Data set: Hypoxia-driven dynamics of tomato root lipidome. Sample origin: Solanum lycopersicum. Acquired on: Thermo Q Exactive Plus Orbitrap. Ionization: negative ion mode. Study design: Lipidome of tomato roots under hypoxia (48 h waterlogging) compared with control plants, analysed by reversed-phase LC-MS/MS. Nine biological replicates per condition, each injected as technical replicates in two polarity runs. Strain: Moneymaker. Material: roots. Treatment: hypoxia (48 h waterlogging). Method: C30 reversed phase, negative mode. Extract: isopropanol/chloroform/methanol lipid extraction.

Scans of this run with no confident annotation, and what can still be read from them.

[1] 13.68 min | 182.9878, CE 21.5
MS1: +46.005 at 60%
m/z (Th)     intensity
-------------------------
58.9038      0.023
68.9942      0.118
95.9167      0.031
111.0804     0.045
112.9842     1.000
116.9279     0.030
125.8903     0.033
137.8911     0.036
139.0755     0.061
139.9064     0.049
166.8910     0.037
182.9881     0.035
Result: Likely inorganic or metal-containing ion. This scan alone may not settle the call. (p = 0.78)

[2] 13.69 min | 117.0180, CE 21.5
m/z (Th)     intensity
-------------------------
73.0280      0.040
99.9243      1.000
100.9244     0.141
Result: Likely inorganic or metal-containing ion. This scan alone may not settle the call. (p = 0.78) The spectrum may be mixed.

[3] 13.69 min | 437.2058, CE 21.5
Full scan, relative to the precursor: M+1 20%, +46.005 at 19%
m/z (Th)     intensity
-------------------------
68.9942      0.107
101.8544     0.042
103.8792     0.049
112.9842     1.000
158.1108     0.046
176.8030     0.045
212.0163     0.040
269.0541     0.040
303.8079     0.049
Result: Tentative composition C23H30N2NaO5-. This ion alone may not settle the call.

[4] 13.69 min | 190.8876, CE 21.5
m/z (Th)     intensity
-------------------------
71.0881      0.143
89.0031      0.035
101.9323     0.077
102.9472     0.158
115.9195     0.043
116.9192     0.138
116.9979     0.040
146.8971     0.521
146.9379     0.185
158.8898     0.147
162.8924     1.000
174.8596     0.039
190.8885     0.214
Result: Likely inorganic or metal-containing ion. (p = 0.80) The spectrum may be mixed.

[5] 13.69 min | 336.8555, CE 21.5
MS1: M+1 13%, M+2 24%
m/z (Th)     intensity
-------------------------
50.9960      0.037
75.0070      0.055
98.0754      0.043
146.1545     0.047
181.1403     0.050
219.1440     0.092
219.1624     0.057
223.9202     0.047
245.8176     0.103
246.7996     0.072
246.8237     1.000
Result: Likely inorganic or metal-containing ion. (p = 0.80)

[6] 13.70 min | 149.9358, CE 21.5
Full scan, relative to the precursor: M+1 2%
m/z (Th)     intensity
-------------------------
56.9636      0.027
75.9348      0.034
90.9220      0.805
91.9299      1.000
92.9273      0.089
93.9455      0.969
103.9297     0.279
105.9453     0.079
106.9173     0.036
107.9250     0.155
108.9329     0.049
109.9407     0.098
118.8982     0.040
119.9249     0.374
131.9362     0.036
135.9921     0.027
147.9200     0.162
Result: Likely inorganic or metal-containing ion. (p = 0.80)

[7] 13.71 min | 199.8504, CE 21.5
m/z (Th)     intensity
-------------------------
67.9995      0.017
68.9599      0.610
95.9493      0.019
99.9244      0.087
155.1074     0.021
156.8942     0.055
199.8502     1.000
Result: Likely inorganic or metal-containing ion. This scan alone may not settle the call. (p = 0.78)

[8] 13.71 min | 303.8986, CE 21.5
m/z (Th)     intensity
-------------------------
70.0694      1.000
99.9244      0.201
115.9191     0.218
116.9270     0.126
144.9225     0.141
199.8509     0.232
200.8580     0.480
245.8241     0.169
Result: Likely inorganic or metal-containing ion. (p = 0.80)

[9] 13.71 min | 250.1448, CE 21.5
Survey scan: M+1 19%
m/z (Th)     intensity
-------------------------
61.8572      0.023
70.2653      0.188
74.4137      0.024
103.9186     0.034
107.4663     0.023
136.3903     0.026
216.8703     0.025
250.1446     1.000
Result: Likely inorganic or metal-containing ion. This scan alone may not settle the call. (p = 0.78)

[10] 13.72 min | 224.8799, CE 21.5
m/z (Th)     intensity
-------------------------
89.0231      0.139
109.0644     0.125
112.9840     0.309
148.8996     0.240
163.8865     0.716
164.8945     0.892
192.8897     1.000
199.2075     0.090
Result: Likely inorganic or metal-containing ion. (p = 0.80)

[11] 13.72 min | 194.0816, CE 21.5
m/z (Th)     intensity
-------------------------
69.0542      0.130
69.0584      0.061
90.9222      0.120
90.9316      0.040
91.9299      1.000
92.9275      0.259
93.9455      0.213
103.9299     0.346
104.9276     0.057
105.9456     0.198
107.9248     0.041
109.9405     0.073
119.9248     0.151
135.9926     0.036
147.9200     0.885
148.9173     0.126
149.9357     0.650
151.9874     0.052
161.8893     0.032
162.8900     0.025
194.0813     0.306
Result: Likely inorganic or metal-containing ion. (p = 0.80) The spectrum may be mixed.

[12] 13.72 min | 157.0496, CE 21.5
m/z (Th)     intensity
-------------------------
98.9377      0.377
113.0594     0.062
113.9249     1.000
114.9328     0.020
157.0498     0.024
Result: Likely inorganic or metal-containing ion. (p = 0.80) The spectrum may be mixed.

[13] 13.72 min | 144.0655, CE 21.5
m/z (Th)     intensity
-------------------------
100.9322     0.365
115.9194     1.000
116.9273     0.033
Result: Likely inorganic or metal-containing ion. (p = 0.80)

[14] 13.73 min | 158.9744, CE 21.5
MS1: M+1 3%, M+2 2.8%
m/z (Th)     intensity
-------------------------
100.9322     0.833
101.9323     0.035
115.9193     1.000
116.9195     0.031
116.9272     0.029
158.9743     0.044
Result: Likely inorganic or metal-containing ion. (p = 0.80)

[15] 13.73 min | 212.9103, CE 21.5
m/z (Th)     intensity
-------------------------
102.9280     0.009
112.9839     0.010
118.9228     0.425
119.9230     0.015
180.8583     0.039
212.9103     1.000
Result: Likely inorganic or metal-containing ion. (p = 0.80)

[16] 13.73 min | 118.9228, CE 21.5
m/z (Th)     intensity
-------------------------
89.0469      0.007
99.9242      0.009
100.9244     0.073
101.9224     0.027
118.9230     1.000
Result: Likely inorganic or metal-containing ion. (p = 0.80) The spectrum may be mixed.
